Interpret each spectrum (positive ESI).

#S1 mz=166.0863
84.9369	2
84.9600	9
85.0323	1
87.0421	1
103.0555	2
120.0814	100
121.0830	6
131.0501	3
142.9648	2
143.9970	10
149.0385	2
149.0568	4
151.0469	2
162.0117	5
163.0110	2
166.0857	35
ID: [M+H]+ of C9H11NO2, probably Phenylalanine, NC(Cc1ccccc1)C(=O)O. Class: Carboxylic acids and derivatives. This scan alone may not settle the call. Retention 40 s.
Peaks: 120.0814 C8H10N+ phenylalanine immonium; 166.0857 C9H12NO2+ (precursor)
Ranked candidates for C9H11NO2 [M+H]+: 82% Phenylalanine, NC(Cc1ccccc1)C(=O)O; 18% other

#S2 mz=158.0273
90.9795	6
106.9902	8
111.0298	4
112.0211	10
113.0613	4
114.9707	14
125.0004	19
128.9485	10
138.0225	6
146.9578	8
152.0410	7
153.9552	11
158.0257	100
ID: Best ion formula, uncertain: C6H8NO2S+. This scan alone may not settle the call. Retention 49 s.

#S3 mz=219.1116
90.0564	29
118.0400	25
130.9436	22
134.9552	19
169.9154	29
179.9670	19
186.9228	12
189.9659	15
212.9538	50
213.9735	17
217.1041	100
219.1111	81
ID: Best ion formula, uncertain: C12H15N2O2+. This scan alone may not settle the call. Retention 53 s.

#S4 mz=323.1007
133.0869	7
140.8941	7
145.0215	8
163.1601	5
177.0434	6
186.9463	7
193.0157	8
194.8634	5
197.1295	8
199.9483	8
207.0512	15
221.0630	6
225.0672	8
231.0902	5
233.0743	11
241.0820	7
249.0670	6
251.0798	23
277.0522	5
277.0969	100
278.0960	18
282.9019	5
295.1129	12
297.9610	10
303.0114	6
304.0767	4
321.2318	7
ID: Ion C18H15N2O4+, likely [M+H]+ of C18H14N2O4; structure open. This scan alone may not settle the call. Retention 108 s.
Peaks: 207.0512 C10H9NO4+•; 231.0902 C16H11N2+ (C2H4O4 lost); 251.0798 C15H11N2O2+ (C3H4O2 lost); 277.0969 C17H13N2O2+ (CH2O2 lost)

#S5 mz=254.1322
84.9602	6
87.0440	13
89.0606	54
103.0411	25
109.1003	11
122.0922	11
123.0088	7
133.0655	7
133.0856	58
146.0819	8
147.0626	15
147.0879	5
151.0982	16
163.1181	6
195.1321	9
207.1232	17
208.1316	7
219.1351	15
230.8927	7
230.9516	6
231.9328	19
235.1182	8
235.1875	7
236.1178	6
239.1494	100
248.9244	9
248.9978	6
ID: Fragments with one fitting formula: 109.1003 C8H13+. Retention 109 s.

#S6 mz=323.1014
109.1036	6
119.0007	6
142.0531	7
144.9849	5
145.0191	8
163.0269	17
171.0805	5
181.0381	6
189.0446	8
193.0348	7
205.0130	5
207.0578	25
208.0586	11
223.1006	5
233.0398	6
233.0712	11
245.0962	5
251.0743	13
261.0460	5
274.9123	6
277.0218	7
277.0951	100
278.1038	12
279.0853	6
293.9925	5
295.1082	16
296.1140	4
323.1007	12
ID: Likely metal adduct ion. Retention 109 s.

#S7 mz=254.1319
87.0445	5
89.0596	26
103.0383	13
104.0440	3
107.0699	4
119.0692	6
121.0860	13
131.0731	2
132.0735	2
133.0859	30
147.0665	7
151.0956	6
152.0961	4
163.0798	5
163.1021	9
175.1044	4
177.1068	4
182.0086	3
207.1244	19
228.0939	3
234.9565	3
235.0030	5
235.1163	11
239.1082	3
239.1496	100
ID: Fragments with one fitting formula: 119.0692 C5H11O3+. Retention 110 s.

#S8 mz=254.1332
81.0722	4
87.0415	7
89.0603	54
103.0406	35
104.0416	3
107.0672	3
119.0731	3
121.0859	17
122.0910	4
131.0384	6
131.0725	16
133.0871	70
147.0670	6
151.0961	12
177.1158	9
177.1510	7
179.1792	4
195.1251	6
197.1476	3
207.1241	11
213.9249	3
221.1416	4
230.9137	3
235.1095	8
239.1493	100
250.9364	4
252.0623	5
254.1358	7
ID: Fragments with one fitting formula: 121.0859 C5H13O3+. Retention 110 s.

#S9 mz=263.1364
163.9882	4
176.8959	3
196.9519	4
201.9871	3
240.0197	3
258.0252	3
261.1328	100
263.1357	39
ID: Best ion formula, uncertain: C12H20N2NaO3+. This ion alone may not settle the call. Retention 114 s.

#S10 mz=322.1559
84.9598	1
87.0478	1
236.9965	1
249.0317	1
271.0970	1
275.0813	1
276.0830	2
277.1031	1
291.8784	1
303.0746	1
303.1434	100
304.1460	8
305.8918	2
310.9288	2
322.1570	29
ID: Best ion formula, uncertain: C19H20N3O2+. This scan alone may not settle the call. Retention 121 s.

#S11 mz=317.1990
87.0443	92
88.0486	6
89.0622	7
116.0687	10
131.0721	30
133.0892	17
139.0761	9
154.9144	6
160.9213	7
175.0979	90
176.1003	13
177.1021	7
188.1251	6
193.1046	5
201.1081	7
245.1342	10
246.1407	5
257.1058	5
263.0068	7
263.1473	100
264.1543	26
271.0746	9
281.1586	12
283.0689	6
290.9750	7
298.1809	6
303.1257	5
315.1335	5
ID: Fragments with one fitting formula: 139.0761 C8H11O2+, 87.0443 C4H7O2+. Retention 121 s.

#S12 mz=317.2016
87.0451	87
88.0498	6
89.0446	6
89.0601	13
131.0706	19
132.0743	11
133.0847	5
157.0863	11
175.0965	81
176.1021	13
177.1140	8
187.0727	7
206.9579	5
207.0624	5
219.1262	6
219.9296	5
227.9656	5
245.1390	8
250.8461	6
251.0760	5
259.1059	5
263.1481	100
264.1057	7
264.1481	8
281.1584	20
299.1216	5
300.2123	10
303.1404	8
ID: Fragments with one fitting formula: 89.0601 C4H9O2+. Retention 122 s.

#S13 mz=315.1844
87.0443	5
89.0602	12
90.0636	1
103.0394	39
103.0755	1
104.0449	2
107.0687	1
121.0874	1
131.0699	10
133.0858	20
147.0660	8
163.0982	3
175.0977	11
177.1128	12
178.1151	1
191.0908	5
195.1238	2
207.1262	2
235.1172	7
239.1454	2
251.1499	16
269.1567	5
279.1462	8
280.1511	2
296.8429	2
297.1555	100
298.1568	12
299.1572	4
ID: Probably not a sample metabolite as such: magnesium adduct ion, MgC15H31O3S+. Retention 132 s.

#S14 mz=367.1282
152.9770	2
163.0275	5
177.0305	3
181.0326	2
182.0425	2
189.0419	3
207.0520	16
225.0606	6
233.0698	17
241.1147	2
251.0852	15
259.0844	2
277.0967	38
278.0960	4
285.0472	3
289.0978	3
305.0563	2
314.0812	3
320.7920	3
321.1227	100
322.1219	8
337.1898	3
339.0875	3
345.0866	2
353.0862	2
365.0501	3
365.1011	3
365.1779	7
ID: Best ion formula, uncertain: C20H19N2O5+. This scan alone may not settle the call. Retention 132 s.
Peaks: 207.0520 C10H9NO4+•; 233.0698 C15H9N2O+ (C5H10O4 lost); 277.0967 C17H13N2O2+ (C3H6O3 lost); 321.1227 C19H17N2O3+ (CH2O2 lost)

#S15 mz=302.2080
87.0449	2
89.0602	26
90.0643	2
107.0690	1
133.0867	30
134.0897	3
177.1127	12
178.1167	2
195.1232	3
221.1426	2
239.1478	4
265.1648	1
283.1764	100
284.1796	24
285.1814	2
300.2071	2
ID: Probably not a sample metabolite as such: magnesium adduct ion, MgC16H31O2Na+. Retention 132 s.

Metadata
Species: Homo sapiens
Acquired on: maXis
Study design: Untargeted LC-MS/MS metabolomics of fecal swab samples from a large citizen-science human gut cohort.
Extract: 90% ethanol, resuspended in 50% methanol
Material: feces
Clinical group: unhealthy (not otherwise specified)
Dataset: AmericanGut3K dataset
MassIVE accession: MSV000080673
